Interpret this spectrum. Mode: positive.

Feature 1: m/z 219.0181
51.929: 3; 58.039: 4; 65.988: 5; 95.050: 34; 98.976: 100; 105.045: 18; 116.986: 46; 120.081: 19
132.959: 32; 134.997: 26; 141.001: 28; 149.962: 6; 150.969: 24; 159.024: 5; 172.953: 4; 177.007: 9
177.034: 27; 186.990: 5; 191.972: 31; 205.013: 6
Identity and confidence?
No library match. Formula: undetermined. By mass alone: 105.045 C6H5N2+. RT = 21.6 min

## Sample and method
Organism or sample type: Pseudomonas fluorescens
MS platform: Q Exactive
Preparation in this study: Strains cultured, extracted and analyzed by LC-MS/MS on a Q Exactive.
This injection: strain: FW300-N2E3
Data set: Tiny Earth JGI strains Batch 1
Tags: Tiny Earth, JGI, Antibiotic Discovery
Accession: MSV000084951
